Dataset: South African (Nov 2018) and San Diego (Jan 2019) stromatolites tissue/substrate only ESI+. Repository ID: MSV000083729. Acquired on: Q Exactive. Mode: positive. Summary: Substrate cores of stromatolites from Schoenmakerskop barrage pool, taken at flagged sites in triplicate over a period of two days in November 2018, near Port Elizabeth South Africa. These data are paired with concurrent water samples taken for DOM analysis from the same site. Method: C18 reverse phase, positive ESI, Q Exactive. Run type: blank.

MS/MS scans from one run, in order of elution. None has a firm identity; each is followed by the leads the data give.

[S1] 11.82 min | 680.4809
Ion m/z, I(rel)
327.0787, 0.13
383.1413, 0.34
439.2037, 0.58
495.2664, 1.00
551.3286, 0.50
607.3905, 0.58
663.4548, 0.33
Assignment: [M+NH4]+ of C42H63O4P, probably Tris(2,4-di-tert-butylphenyl)phosphate, CC(C)(C)c1ccc(OP(=O)(Oc2ccc(C(C)(C)C)cc2C(C)(C)C)Oc2ccc(C(C)(C)C)cc2C(C)(C)C)c(C(C)(C)C)c1. Likely class: Organic phosphoric acids and derivatives. Confidence 0.84.
Annotated peaks: m/z 327.0787 C18H16O4P+ | m/z 383.1413 C22H24O4P+ | m/z 439.2037 C26H32O4P+ | m/z 495.2664 C30H40O4P+ | m/z 551.3286 C34H48O4P+ | m/z 607.3905 C38H56O4P+ | m/z 663.4548 C42H64O4P+
Possible structures for C42H63O4P [M+NH4]+ (probability): 0.84 Tris(2,4-di-tert-butylphenyl)phosphate, CC(C)(C)c1ccc(OP(=O)(Oc2ccc(C(C)(C)C)cc2C(C)(C)C)Oc2ccc(C(C)(C)C)cc2C(C)(C)C)c(C(C)(C)C)c1 | 0.16 other

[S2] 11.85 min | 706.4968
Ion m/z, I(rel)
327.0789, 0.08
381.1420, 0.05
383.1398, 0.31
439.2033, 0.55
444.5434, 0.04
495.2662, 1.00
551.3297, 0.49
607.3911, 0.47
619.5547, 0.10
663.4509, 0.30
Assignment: Tentative formulas, best first: C44H69NO4P+, score 0.11.

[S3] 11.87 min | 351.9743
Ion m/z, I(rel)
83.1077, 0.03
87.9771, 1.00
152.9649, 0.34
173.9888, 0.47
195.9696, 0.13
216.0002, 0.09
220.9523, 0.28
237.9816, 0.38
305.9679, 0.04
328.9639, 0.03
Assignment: Likely inorganic or metal-containing ion. Confidence 0.80.

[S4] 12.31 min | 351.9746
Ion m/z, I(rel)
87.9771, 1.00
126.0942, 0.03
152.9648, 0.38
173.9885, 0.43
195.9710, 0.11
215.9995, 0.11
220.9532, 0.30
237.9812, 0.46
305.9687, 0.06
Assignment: Likely inorganic or metal-containing ion. Confidence 0.80.

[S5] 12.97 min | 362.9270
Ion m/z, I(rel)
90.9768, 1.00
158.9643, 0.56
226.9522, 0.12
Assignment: Likely salt cluster ion: C5H5O10Na6+. Confidence 0.94.

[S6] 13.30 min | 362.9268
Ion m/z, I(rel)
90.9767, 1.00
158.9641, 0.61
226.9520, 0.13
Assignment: Likely salt cluster ion: C5H5O10Na6+. Confidence 0.94.

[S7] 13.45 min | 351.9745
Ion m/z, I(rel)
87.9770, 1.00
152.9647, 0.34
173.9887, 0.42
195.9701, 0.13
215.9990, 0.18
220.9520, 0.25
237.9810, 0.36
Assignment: Likely inorganic or metal-containing ion. Confidence 0.80.

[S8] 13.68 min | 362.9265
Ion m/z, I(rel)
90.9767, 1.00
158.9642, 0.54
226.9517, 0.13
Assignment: Likely salt cluster ion: C5H5O10Na6+. Confidence 0.94.

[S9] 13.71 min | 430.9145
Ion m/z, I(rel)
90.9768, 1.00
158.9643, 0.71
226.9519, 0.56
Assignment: Likely salt cluster ion: C6H6O12Na7+. Confidence 0.84.

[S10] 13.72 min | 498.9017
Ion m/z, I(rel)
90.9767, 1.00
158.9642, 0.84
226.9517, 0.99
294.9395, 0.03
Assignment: Likely salt cluster ion: C7H3O10F6Na6+. Confidence 0.96.

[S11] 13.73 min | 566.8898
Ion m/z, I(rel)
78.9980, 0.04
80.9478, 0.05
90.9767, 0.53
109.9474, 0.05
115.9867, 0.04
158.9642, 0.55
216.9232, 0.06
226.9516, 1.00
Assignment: Likely inorganic or metal-containing ion. Confidence 0.80.

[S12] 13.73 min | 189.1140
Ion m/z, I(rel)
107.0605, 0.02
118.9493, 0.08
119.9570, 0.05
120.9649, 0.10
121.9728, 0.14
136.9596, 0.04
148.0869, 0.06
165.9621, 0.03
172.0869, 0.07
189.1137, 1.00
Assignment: Likely inorganic or metal-containing ion. Confidence 0.80.

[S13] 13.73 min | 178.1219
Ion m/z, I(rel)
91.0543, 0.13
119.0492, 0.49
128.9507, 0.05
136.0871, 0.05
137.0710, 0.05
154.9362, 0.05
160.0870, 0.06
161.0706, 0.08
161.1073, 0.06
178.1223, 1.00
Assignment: Neutral losses: C3H9N to 119.0492.

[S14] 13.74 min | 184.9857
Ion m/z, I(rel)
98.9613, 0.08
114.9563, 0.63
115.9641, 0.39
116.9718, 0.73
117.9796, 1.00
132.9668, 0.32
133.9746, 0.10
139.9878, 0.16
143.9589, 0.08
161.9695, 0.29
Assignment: Likely inorganic or metal-containing ion. Confidence 0.80.

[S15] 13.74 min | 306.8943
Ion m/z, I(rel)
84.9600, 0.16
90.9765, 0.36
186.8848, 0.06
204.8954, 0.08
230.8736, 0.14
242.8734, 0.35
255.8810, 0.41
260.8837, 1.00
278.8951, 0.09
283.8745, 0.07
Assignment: Likely inorganic or metal-containing ion. Confidence 0.80.

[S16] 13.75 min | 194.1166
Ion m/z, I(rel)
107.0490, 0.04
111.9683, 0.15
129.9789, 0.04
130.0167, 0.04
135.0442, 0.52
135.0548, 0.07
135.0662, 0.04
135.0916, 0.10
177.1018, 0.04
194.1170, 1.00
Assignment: Best ion formula, uncertain: C11H16NO2+. Confidence 0.86.
Annotated peaks: m/z 107.0490 C7H7O+ | m/z 135.0442 C8H7O2+ | m/z 194.1170 precursor
Possible structures for C11H16NO2 [M]+ (probability): 0.26 (4-carboxyphenyl)methyl-trimethylazanium, C[N+](C)(C)Cc1ccc(C(=O)O)cc1 | 0.74 other

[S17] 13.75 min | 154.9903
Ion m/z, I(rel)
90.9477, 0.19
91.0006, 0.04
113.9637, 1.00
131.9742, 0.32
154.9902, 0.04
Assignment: Likely inorganic or metal-containing ion. Confidence 0.80.

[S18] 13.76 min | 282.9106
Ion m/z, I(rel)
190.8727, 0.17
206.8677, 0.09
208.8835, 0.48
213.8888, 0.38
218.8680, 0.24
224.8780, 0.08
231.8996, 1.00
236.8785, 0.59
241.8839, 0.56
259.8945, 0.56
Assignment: Likely inorganic or metal-containing ion. Confidence 0.80.

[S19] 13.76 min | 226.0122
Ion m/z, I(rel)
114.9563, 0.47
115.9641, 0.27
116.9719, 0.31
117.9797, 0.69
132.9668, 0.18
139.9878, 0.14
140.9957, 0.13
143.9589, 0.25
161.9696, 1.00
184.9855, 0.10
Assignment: Likely inorganic or metal-containing ion. Confidence 0.80.

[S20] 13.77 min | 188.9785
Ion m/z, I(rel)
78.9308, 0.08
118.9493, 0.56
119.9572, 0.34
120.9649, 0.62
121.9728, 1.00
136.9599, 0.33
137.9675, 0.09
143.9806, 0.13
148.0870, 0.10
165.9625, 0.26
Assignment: Likely inorganic or metal-containing ion. Confidence 0.80.

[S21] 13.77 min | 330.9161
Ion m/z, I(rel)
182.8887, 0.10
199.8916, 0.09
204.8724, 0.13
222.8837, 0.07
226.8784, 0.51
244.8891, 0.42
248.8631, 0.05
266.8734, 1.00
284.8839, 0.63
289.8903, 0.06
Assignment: Likely inorganic or metal-containing ion. Confidence 0.80.

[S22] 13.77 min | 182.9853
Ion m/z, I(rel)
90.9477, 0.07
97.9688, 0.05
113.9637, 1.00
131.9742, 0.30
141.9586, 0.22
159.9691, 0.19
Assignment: Likely inorganic or metal-containing ion. Confidence 0.80.

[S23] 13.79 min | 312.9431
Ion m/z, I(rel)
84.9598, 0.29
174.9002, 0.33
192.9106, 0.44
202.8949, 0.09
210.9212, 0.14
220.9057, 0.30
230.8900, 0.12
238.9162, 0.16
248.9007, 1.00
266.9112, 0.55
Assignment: Likely inorganic or metal-containing ion. Confidence 0.80.

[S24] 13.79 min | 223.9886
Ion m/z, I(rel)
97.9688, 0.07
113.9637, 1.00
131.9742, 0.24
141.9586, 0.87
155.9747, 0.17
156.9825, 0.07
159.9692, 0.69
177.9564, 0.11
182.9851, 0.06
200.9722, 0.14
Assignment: Likely inorganic or metal-containing ion. Confidence 0.80.

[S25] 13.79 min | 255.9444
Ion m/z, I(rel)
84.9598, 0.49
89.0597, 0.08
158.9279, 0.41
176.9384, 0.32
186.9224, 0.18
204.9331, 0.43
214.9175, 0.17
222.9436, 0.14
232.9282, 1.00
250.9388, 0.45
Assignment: Likely inorganic or metal-containing ion. Confidence 0.80.

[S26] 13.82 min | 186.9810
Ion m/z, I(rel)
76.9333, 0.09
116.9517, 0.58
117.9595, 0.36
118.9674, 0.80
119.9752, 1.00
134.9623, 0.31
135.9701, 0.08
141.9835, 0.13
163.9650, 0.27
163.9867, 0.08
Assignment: Likely inorganic or metal-containing ion. Confidence 0.80.

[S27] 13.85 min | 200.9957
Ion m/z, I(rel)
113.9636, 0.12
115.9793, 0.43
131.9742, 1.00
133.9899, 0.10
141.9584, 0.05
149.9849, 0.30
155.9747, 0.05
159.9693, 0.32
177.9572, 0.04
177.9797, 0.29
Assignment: Likely inorganic or metal-containing ion. Confidence 0.80.

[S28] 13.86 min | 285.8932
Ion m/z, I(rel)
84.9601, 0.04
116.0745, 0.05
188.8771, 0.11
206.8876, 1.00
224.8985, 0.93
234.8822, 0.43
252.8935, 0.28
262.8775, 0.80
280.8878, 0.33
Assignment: Likely inorganic or metal-containing ion. Confidence 0.80.

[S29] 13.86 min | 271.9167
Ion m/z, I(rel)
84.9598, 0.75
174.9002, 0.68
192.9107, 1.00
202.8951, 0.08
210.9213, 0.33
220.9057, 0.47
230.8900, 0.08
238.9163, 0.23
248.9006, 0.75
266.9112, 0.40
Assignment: Likely inorganic or metal-containing ion. Confidence 0.80.

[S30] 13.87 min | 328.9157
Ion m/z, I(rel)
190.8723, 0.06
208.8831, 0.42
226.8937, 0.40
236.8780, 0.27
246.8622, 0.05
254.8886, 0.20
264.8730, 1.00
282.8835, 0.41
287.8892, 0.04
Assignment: Likely inorganic or metal-containing ion. Confidence 0.80.

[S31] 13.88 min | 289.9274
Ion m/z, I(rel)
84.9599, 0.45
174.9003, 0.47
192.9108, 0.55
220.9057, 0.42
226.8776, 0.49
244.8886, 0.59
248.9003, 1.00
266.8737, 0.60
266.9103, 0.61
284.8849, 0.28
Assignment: Likely inorganic or metal-containing ion. Confidence 0.80.

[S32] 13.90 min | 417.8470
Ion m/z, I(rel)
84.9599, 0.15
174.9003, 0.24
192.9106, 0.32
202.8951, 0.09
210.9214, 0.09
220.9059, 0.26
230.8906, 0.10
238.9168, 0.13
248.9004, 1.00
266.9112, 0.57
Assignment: Likely inorganic or metal-containing ion. Confidence 0.80.

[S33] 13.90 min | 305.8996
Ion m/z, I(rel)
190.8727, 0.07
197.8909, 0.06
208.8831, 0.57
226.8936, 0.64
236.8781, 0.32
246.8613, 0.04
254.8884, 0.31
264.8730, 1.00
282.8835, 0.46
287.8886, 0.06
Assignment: Likely inorganic or metal-containing ion. Confidence 0.80.

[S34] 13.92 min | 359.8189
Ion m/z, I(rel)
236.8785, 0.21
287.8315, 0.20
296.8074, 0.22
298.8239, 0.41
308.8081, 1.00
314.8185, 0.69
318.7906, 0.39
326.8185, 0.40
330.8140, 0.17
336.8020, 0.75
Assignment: Likely inorganic or metal-containing ion. Confidence 0.80.
